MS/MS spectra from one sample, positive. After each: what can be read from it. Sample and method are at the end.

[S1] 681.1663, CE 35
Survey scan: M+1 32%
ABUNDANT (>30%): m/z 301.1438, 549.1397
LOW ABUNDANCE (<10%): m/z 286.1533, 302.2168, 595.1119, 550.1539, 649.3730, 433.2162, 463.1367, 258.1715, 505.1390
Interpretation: Best ion formula, uncertain: C30H33O18+. A better scan would help confirm this. Estimated probability 0.80. RT 48.9 min.
Candidates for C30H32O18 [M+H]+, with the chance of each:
- Chrysoeriol 7-O-(6''-malonyl-apiosyl-glucoside), COc1cc(-c2cc(=O)c3c(O)cc(OC4OC(COC(=O)CC(=O)O)C(O)C(O)C4OC4OCC(O)(CO)C4O)cc3o2)ccc1O: 0.11
- COC(=O)C1OC(OC2C(Oc3cc(O)c4c(=O)cc(-c5ccc(OC)c(O)c5)oc4c3)OC(C(=O)OC)C(O)C2O)C(O)C(O)C1O: 0.03
- something else: 0.86
Peak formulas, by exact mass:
- 549.1397 C29H25O11+
- 301.1438 C18H21O4+

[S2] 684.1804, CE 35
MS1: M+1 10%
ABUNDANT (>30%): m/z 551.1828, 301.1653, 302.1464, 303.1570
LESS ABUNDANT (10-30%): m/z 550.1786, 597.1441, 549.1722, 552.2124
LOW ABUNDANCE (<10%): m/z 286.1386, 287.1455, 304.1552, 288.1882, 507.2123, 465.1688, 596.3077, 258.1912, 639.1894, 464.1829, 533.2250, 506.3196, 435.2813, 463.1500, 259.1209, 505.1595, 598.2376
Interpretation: Unassigned. RT 48.6 min.

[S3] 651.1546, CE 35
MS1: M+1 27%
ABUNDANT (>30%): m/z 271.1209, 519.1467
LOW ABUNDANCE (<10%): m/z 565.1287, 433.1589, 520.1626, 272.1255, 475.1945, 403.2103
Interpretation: Best ion formula, uncertain: C29H31O17+. A better scan would help confirm this. Much of the strong signal is not assigned to this ion. RT 47.9 min.

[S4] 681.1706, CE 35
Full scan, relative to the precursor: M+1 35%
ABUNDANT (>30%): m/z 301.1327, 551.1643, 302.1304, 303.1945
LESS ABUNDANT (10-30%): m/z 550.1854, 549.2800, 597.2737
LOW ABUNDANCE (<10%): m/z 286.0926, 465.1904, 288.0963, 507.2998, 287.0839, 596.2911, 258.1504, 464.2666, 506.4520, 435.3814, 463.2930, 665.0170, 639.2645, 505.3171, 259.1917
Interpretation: Formula candidates: C36H29N2O12+ (score 0.17, explains 65%). RT 48.1 min.

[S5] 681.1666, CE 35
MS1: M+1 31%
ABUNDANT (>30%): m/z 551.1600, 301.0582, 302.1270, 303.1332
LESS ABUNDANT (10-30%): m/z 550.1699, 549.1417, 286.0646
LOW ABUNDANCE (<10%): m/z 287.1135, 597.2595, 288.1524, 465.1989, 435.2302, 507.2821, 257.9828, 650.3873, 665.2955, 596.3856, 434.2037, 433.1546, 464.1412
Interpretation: Best ion formula, uncertain: C30H33O18+. A better scan would help confirm this. RT 48.9 min.

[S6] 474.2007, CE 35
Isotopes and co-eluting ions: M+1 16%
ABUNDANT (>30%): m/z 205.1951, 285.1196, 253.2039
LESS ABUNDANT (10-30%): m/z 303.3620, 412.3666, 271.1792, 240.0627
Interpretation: Formula candidates: C20H33N3O8P+ (score 0.22, explains 79%). RT 48.5 min.

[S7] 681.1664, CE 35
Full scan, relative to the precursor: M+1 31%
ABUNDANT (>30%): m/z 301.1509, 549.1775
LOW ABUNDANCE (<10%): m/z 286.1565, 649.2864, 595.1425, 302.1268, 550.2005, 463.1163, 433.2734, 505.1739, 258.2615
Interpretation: Best ion formula, uncertain: C30H33O18+. A better scan would help confirm this. RT 48.9 min.

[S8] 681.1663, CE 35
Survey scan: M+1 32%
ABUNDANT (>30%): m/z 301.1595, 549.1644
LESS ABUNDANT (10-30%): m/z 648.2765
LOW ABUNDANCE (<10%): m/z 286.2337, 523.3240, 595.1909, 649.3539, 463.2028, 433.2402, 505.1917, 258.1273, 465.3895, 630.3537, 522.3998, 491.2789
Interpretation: Best ion formula, uncertain: C30H33O18+. A better scan would help confirm this. Estimated probability 0.80. RT 48.9 min.
Candidates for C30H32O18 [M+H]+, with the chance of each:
- Chrysoeriol 7-O-(6''-malonyl-apiosyl-glucoside), COc1cc(-c2cc(=O)c3c(O)cc(OC4OC(COC(=O)CC(=O)O)C(O)C(O)C4OC4OCC(O)(CO)C4O)cc3o2)ccc1O: 0.11
- COC(=O)C1OC(OC2C(Oc3cc(O)c4c(=O)cc(-c5ccc(OC)c(O)c5)oc4c3)OC(C(=O)OC)C(O)C2O)C(O)C(O)C1O: 0.03
- something else: 0.86
Peak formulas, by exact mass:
- 301.1595 C22H21O+

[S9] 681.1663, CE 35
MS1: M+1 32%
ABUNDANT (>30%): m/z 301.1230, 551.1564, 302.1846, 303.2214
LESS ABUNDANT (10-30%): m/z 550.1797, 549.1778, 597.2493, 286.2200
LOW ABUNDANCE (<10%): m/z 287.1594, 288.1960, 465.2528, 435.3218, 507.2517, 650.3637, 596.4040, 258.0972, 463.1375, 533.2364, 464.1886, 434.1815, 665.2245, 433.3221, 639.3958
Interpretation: Best ion formula, uncertain: C30H33O18+. A better scan would help confirm this. Much of the strong signal is not assigned to this ion. RT 48.9 min.

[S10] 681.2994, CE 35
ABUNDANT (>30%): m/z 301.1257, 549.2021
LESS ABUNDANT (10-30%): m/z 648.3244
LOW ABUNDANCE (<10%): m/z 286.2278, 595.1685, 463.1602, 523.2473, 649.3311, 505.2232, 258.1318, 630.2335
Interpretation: Not annotated. The spectrum may be mixed. RT 48.7 min.

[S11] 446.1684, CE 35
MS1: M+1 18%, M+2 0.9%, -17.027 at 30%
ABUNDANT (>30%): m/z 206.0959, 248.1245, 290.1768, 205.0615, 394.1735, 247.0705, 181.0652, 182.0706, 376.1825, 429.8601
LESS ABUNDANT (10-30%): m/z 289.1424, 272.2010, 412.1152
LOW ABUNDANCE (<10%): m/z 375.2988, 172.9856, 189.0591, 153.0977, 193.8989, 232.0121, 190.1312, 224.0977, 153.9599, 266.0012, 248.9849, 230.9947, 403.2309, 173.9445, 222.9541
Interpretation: Formula candidates: C18H29N3O8P+ (score 0.41, explains 79%). RT 48.6 min.

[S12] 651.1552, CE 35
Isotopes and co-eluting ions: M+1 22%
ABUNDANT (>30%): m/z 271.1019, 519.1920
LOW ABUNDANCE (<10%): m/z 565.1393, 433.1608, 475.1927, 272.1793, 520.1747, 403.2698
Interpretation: Best ion formula, uncertain: C29H31O17+. A better scan would help confirm this. Estimated probability 0.83. RT 47.9 min.
Candidates, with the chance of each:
- Apigenin 7-O-(6''-malonyl-apiosyl-glucoside), O=C(O)CC(=O)OCC1OC(OCC2OC(Oc3cc(O)c4c(=O)cc(-c5ccc(O)cc5)oc4c3)C(O)C(O)C2O)C(O)C1O as [M+H]+: 0.13
- O=C(O)CC(=O)OCC1OC(Oc2cc3c(O)cc(O)cc3[o+]c2-c2ccc(O)cc2)C(OC2OCC(O)C(O)C2O)C(O)C1O as [M]+: 0.05
- Malonylapiin, O=C(O)CC(=O)OCC1OC(Oc2cc(O)c3c(=O)cc(-c4ccc(O)cc4)oc3c2)C(OC2OCC(O)(CO)C2O)C(O)C1O as [M+H]+: 0.05
- something else: 0.77
Peak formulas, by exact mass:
- 271.1019 C9H19O9+

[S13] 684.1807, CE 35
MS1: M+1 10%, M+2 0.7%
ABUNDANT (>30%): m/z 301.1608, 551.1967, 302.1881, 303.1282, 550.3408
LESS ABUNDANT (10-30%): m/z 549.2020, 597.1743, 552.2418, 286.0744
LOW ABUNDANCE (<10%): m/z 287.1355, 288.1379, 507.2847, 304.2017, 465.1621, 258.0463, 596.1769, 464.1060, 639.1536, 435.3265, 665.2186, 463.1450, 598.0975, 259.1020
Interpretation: Not annotated. RT 48.5 min.

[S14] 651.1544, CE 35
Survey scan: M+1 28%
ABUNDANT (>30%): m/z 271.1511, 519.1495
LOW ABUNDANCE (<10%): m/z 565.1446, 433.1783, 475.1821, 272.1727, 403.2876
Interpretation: Best ion formula, uncertain: C29H31O17+. A better scan would help confirm this. Much of the strong signal is not assigned to this ion. RT 47.9 min.

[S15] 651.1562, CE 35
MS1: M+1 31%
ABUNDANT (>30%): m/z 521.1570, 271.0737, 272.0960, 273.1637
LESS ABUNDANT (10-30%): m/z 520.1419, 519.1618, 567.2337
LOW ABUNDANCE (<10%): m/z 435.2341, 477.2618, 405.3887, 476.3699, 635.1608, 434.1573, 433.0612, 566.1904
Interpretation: Formula candidates: C21H37N2O17P2+ (score 0.22, explains 81%). RT 48.2 min.

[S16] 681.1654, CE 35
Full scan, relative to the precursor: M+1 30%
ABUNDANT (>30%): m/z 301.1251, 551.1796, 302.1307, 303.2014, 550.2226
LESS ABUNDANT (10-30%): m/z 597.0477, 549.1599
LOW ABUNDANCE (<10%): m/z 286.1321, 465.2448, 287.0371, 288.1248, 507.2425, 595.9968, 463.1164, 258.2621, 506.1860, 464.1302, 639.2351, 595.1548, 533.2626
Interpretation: Formula candidates: C22H39N2O18P2+ (score 0.10, explains 83%). RT 48.5 min.

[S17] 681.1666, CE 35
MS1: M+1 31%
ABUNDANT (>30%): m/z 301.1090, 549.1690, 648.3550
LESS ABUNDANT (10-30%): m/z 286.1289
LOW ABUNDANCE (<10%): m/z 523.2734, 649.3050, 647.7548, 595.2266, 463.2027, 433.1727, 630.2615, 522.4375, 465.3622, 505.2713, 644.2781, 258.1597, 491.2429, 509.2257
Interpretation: Best ion formula, uncertain: C30H33O18+. A better scan would help confirm this. RT 48.9 min.

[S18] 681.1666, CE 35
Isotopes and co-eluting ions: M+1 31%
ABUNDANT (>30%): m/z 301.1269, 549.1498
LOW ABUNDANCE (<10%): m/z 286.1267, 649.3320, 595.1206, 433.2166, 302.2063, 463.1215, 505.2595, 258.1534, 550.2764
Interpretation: Best ion formula, uncertain: C30H33O18+. A better scan would help confirm this. Estimated probability 0.80. RT 48.9 min.
Candidates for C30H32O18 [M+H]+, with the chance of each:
- Chrysoeriol 7-O-(6''-malonyl-apiosyl-glucoside), COc1cc(-c2cc(=O)c3c(O)cc(OC4OC(COC(=O)CC(=O)O)C(O)C(O)C4OC4OCC(O)(CO)C4O)cc3o2)ccc1O: 0.11
- COC(=O)C1OC(OC2C(Oc3cc(O)c4c(=O)cc(-c5ccc(OC)c(O)c5)oc4c3)OC(C(=O)OC)C(O)C2O)C(O)C(O)C1O: 0.03
- something else: 0.86
Peak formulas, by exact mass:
- 301.1269 C14H21O7+

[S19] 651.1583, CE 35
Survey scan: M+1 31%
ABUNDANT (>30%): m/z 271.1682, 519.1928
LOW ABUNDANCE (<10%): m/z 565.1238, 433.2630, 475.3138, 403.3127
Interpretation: Formula candidates: C20H36NaO22+ (score 0.40, explains 73%); C22H35O22+ (score 0.12, explains 73%). RT 48.4 min.

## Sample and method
Listed for the study as a whole: Petroselinum crispum, blank sample
Mass spectrometer: LTQ-FT (Thermo Fisher Scientific)
Sample metadata: cultivar: Paramount; treatment: cultivation shelf grown; organism: Petroselinum crispum; tissue: shoot
Dataset: LC-MS analysis of parsley
Accession: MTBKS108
